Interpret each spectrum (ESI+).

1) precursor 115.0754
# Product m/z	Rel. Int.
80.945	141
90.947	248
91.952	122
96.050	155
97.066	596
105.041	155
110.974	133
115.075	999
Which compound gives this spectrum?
Composition C6H11O2+; not identified further. This scan alone may not settle the call. tR 149 s.

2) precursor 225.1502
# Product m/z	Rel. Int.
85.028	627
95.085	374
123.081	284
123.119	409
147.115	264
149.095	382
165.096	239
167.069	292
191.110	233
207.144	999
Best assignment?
Ion formula probably C13H21O3+. This scan alone may not settle the call. Much of the strong signal is not assigned to this ion. tR 165 s.

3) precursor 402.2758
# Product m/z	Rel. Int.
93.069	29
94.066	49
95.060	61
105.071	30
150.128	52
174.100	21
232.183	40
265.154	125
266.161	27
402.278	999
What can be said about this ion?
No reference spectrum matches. Formula: undetermined. Small ions: 150.128 C10H16N+, 105.071 C8H9+, 94.066 C6H8N+. tR 246 s.

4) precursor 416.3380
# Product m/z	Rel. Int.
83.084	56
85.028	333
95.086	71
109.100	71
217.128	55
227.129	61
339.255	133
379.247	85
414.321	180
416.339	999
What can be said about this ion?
Ion formula probably C23H46NO5+. tR 246 s.

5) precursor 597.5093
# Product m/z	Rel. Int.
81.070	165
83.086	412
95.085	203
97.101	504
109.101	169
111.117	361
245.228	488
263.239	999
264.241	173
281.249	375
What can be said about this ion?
Composition C36H69O6+; not identified further. Likely class: Fatty Acyls. (p = 0.99). tR 329 s.
Assigned peaks: 111.117 C8H15+; 109.101 C8H13+; 97.101 C7H13+; 95.085 C7H11+; 83.086 C6H11+; 81.070 C6H9+

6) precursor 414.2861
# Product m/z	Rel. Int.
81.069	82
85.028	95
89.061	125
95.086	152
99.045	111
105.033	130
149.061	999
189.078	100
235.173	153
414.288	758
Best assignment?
Ion formula probably C22H40NO6+. (p = 0.81). tR 205 s.
Assigned peaks: 414.288 C22H40NO6+ precursor; 149.061 C9H9O2+; 99.045 C5H7O2+; 95.086 C7H11+; 85.028 C4H5O2+; 81.069 C6H9+

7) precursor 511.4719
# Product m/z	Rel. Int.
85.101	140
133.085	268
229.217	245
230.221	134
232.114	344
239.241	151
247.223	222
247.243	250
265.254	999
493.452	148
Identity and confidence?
Ion formula probably C32H63O4+. This scan alone may not settle the call. tR 496 s.

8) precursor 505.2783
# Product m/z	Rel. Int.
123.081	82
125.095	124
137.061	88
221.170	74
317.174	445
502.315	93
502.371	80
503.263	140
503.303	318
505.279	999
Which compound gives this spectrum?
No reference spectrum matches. Formula: undetermined. Small ions: 123.081 C8H11O+. tR 266 s.

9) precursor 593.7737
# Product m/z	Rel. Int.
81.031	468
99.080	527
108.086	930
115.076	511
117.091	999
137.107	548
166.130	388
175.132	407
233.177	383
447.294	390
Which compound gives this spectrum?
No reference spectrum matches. Formula: undetermined. Small ions: 137.107 C8H13N2+, 117.091 C6H13O2+, 115.076 C6H11O2+. tR 566 s.

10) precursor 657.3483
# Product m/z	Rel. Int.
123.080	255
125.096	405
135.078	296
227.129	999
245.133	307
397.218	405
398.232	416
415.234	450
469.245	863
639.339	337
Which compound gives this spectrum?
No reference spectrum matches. Formula: undetermined. Precursor loses H2O to 639.339. tR 279 s.

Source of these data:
Organism: Homo sapiens
Acquired on: maXis
Sample metadata: material: stool; clinical group: rotavirus vaccine responder; recent antibiotic use: Never; extract: ethanol extraction
Study: CMI - UVA Fecal Metabolomics 10.11.2018
MassIVE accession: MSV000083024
